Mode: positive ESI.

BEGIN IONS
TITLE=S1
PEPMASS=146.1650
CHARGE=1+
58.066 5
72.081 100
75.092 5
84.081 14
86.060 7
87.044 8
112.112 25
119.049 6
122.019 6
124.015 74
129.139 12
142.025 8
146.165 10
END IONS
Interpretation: Best structure, with high confidence: spermidine, NCCCCNCCCN (C7H19N3, [M+H]+). Observed at 0.4 min.

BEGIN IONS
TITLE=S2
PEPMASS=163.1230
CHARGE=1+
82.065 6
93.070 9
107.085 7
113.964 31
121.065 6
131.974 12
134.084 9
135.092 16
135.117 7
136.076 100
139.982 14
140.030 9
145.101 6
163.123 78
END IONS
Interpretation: Ion formula C10H15N2+; adduct and structure open. This ion alone may not settle the call. Much of the strong signal is not assigned to this ion. Observed at 3.3 min.

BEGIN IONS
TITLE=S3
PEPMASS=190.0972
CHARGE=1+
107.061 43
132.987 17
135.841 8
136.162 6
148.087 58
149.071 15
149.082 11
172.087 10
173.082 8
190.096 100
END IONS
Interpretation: Precursor loses H2O to 172.087, C2H2O to 148.087. Candidate ion formulas, none certain: C10H12N3O+ (58% of fragment height). The first would be C10H11N3O as [M+H]+. Assuming C10H12N3O+: assigned ions: 172.087 C10H10N3+, 149.071 C8H9N2O+, 148.087 C8H10N3+, 107.061 C6H7N2+. Observed at 11.8 min.

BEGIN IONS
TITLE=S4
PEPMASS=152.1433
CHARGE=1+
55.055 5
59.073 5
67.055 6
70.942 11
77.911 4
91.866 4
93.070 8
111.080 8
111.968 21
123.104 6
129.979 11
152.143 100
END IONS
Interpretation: Tentative composition C10H18N+. Observed at 2.2 min.

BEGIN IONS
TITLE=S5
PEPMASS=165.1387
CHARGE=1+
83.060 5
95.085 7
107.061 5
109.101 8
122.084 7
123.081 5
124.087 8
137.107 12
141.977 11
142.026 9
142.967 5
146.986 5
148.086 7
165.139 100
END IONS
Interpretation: Tentative composition C10H17N2+. Observed at 4.7 min.

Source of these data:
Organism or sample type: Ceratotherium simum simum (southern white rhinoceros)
Acquired on: Q Exactive
Study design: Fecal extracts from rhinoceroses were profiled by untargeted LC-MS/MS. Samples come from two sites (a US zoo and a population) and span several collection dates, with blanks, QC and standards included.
Sex: female
Extract: methanol-water (1:1)
Latitude and longitude as deposited: 32.88 N, 117.23 W
Health: healthy
Method: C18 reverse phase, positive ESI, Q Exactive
Material: feces
Setting: zoo
Project: SD Zoo - Rhino fecal samples 2019
